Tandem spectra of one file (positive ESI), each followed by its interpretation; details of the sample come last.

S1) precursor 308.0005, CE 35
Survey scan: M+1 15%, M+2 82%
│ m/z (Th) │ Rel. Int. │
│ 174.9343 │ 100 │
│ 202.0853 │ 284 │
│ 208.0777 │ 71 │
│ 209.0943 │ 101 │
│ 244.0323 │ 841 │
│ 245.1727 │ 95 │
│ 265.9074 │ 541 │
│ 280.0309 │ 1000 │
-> Reads as inorganic or metal-containing ion. A better scan would help confirm this. (p = 0.78). Retention 54 s.

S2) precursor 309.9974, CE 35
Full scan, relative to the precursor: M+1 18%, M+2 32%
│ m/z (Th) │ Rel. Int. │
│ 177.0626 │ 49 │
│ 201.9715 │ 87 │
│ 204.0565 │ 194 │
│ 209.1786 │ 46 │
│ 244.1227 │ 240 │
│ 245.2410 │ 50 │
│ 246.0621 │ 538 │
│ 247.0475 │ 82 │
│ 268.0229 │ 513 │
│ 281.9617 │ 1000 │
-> Reads as inorganic or metal-containing ion. A better scan would help confirm this. (p = 0.78). Retention 54 s.

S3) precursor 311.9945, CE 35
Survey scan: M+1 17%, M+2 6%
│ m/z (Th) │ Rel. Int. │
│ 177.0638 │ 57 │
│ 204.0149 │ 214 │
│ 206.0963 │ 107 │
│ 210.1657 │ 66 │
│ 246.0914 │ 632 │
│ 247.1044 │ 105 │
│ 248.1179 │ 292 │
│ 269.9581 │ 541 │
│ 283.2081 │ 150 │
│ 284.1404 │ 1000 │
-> Reads as inorganic or metal-containing ion. A better scan would help confirm this. (p = 0.78). Retention 55 s.

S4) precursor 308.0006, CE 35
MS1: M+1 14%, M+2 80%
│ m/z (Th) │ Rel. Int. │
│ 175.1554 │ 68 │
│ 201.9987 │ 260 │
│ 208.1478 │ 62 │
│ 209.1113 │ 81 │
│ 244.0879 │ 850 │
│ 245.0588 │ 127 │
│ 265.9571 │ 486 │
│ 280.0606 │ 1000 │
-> Reads as inorganic or metal-containing ion. A better scan would help confirm this. (p = 0.78). Retention 56 s.

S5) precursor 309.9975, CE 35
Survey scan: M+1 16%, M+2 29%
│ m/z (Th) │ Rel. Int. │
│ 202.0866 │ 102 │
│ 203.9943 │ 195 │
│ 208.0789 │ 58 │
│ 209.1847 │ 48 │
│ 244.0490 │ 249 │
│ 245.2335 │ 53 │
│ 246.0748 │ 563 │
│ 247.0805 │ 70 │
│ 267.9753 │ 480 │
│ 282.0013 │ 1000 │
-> Reads as inorganic or metal-containing ion. A better scan would help confirm this. (p = 0.78). Retention 56 s.

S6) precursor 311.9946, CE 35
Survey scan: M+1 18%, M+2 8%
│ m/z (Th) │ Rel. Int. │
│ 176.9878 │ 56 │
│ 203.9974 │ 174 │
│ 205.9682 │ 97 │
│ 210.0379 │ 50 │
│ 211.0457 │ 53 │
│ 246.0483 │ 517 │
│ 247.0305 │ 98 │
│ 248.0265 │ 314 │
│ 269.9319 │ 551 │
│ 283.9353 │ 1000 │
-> Reads as inorganic or metal-containing ion. A better scan would help confirm this. (p = 0.78). Retention 57 s.

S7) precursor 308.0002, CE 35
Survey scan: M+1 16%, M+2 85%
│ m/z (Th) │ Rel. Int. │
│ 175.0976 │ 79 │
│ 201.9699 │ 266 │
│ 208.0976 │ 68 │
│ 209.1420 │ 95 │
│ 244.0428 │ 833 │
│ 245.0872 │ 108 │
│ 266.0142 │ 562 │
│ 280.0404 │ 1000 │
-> Reads as inorganic or metal-containing ion. A better scan would help confirm this. (p = 0.78). Retention 58 s.

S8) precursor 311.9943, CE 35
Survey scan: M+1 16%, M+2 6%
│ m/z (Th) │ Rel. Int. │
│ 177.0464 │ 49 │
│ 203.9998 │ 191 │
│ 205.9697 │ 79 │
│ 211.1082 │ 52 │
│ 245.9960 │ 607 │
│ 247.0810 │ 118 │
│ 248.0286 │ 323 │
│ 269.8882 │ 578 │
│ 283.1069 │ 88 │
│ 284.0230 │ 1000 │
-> Reads as inorganic or metal-containing ion. A better scan would help confirm this. (p = 0.78). Retention 58 s.

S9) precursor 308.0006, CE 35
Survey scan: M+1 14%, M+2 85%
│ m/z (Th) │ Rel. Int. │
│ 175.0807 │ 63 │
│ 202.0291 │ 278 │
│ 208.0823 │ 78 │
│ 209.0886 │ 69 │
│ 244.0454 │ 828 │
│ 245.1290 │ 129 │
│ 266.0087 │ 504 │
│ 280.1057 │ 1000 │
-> Reads as inorganic or metal-containing ion. A better scan would help confirm this. (p = 0.78). Retention 59 s.

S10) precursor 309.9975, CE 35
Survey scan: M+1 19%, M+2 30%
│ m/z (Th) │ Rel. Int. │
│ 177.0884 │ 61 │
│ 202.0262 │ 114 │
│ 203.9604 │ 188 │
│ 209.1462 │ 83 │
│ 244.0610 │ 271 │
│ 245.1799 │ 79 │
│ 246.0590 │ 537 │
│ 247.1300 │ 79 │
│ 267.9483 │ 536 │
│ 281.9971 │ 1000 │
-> Reads as inorganic or metal-containing ion. A better scan would help confirm this. (p = 0.78). Retention 59 s.

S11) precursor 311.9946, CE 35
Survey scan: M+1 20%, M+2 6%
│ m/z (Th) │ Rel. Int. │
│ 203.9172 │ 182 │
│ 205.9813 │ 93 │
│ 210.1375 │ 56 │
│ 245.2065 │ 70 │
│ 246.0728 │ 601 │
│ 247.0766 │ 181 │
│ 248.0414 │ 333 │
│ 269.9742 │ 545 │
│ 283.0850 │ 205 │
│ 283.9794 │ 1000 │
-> Reads as inorganic or metal-containing ion. A better scan would help confirm this. (p = 0.78). Retention 60 s.

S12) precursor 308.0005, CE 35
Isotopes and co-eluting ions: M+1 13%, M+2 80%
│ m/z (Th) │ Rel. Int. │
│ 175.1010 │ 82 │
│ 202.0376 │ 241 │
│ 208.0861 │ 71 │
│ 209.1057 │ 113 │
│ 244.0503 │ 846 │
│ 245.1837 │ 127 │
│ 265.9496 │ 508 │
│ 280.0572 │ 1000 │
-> Reads as inorganic or metal-containing ion. A better scan would help confirm this. (p = 0.78). Retention 61 s.

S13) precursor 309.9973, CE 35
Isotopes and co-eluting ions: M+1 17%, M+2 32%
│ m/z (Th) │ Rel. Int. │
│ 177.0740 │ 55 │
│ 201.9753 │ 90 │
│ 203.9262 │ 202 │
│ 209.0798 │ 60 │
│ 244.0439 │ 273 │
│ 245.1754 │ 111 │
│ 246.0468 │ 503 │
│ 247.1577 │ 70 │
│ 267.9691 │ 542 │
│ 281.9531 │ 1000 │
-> Reads as inorganic or metal-containing ion. A better scan would help confirm this. (p = 0.78). Retention 61 s.

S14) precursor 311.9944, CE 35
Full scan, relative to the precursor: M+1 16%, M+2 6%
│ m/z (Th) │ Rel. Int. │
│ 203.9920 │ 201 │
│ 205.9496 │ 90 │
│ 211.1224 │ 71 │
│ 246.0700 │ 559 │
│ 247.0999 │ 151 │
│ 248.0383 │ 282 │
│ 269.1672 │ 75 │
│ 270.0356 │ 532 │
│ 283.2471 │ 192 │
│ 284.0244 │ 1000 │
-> Reads as inorganic or metal-containing ion. A better scan would help confirm this. (p = 0.78). Retention 61 s.

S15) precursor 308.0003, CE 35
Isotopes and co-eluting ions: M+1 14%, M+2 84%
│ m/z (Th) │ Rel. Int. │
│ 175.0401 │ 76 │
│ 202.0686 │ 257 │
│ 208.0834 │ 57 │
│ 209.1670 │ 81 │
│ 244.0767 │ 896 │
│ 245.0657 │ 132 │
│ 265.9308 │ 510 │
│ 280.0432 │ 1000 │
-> Reads as inorganic or metal-containing ion. A better scan would help confirm this. (p = 0.78). Retention 62 s.

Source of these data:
Study organism: Brassica oleracea var. capitata
MS platform: LTQ-FT (Thermo Fisher Scientific)
This injection: organism: Brassica oleracea var. capitata; cultivar: Hatukoi; tissue: leaf
Title: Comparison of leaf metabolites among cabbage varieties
